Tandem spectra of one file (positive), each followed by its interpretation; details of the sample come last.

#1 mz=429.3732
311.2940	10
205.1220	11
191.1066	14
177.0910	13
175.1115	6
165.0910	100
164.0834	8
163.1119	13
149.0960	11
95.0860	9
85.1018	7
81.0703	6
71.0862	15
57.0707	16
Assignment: Fragments with one fitting formula: 163.1119 C11H15O+, 149.0960 C10H13O+, 95.0860 C7H11+, 81.0703 C6H9+. Formula: undetermined. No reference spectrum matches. It comes off at 640 s.

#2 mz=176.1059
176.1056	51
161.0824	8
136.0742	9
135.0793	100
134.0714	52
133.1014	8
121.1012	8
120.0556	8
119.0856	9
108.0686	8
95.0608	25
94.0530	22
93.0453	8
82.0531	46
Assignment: Fragments with one fitting formula: 161.0824 C8H9N4+, 134.0714 C7H8N3+, 120.0556 C6H6N3+, 119.0856 C9H11+. Formula: undetermined. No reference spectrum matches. It comes off at 639 s.

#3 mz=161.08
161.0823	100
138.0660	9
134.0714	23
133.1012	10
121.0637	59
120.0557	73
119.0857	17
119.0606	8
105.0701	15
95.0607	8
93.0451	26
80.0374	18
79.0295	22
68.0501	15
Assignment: Fragments with one fitting formula: 95.0607 C5H7N2+, 93.0451 C5H5N2+, 79.0295 C4H3N2+. Formula: undetermined. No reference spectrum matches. It comes off at 638 s.

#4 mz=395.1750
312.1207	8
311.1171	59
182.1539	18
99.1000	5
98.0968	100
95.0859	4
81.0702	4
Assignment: Fragments with one fitting formula: 98.0968 C6H12N+. Formula: undetermined. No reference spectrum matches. It comes off at 638 s.

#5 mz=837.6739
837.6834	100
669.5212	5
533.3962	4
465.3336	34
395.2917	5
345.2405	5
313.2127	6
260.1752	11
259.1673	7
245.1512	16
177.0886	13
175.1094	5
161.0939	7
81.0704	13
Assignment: Formula: undetermined. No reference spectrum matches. It comes off at 639 s.

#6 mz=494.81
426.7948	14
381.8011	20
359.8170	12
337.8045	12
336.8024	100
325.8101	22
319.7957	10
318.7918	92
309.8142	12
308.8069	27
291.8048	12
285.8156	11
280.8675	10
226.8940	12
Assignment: Reads as inorganic or metal-containing ion. Confidence 0.80. It comes off at 639 s.

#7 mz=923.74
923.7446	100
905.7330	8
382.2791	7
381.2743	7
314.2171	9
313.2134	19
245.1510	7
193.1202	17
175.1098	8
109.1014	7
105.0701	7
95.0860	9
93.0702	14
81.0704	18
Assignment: Fragments with one fitting formula: 109.1014 C8H13+, 105.0701 C8H9+, 95.0860 C7H11+, 93.0702 C7H9+, 81.0704 C6H9+. Formula: undetermined. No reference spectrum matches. It comes off at 637 s.

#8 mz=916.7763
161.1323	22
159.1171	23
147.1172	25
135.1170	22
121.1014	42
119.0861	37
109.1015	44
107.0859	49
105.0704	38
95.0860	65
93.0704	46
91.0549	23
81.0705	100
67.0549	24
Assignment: Fragments with one fitting formula: 161.1323 C12H17+, 159.1171 C12H15+, 147.1172 C11H15+, 119.0861 C9H11+, 109.1015 C8H13+, 107.0859 C8H11+, 105.0704 C8H9+, 95.0860 C7H11+, 93.0704 C7H9+. Formula: undetermined. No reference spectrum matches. It comes off at 639 s.

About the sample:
Organism: Euphorbiaceae
Acquired on: Q-Exactive Plus
Preparation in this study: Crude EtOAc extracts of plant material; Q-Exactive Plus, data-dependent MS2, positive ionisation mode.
This injection: setting: New Caledonia; material: plant crude extract; extract: ethyl acetate; method: Q-Exactive Plus, ddMS2, positive mode
Project: New Caledonian Euphorbiaceae part1
Keywords: euphorbiaceae, new-caledonia
